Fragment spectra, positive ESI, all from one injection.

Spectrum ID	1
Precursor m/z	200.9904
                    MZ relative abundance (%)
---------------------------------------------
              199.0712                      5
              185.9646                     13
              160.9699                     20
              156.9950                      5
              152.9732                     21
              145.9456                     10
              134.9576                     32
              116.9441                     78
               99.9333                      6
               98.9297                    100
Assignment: Likely inorganic or metal-containing ion. Confidence 0.80. RT = 3.2 min

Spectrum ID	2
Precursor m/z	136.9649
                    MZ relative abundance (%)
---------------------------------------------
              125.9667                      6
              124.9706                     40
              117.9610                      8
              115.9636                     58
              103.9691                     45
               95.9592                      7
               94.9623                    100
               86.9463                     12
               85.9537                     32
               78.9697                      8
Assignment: Likely inorganic or metal-containing ion. Confidence 0.80. RT = 3.3 min

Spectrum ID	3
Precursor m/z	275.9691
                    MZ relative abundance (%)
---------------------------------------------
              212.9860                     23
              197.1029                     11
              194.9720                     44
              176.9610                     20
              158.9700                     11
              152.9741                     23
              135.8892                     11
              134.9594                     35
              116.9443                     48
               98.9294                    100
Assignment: Likely inorganic or metal-containing ion. Confidence 0.80. RT = 3.4 min

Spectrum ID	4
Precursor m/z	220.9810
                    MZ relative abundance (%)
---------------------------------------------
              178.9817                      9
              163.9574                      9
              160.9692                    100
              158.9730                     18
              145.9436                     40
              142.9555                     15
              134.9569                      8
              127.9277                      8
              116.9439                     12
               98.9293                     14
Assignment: Likely inorganic or metal-containing ion. Confidence 0.80. RT = 3.4 min

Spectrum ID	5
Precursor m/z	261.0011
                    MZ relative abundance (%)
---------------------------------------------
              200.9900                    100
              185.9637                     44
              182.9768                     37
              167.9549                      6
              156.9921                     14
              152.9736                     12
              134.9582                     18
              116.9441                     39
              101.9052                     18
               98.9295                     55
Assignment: Likely inorganic or metal-containing ion. Confidence 0.80. RT = 3.6 min

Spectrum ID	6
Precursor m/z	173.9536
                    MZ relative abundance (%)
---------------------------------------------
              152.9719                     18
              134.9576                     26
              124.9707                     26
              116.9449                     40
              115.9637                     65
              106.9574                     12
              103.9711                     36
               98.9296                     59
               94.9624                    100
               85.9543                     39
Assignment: Likely inorganic or metal-containing ion. Confidence 0.80. RT = 3.7 min

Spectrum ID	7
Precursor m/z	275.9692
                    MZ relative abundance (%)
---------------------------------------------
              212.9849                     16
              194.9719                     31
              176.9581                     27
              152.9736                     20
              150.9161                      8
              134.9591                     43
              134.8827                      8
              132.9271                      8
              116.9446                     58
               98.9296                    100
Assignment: Likely inorganic or metal-containing ion. Confidence 0.80. RT = 3.8 min

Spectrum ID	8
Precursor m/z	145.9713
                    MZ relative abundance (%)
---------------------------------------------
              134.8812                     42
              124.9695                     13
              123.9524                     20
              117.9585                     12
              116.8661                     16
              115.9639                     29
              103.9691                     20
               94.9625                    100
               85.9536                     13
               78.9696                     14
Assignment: Likely inorganic or metal-containing ion. Confidence 0.80. RT = 3.8 min

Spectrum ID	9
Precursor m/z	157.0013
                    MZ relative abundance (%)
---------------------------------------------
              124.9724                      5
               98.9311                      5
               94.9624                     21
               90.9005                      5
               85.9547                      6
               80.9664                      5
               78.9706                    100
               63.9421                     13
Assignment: Likely inorganic or metal-containing ion. Confidence 0.80. RT = 4.1 min

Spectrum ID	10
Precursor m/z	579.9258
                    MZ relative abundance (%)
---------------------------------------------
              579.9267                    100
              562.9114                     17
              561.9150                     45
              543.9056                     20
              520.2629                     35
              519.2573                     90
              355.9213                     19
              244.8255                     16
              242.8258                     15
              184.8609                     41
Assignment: Likely inorganic or metal-containing ion. Confidence 0.80. RT = 9.3 min

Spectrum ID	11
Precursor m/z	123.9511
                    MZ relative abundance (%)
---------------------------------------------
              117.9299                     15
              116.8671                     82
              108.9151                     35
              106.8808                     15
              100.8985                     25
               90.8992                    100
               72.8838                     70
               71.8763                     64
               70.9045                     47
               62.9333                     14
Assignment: Likely inorganic or metal-containing ion. Confidence 0.80. RT = 9.7 min

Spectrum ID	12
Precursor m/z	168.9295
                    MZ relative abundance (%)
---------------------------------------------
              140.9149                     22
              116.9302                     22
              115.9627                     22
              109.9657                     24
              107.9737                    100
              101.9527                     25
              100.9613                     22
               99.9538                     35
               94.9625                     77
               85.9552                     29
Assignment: Likely inorganic or metal-containing ion. Confidence 0.80. RT = 9.8 min

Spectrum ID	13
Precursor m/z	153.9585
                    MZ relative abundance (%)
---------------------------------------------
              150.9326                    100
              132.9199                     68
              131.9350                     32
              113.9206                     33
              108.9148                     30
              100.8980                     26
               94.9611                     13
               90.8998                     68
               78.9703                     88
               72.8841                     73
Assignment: Likely inorganic or metal-containing ion. Confidence 0.80. RT = 9.8 min

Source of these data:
Species: Bacteroides vulgatus
Instrument: impact HD
Medium: diluted BHI
Time: 48 h
Extract: 50% methanol-water
Strain: ATCC 8482
Setting: anaerobic
Treatment: no supplement (control)
Title: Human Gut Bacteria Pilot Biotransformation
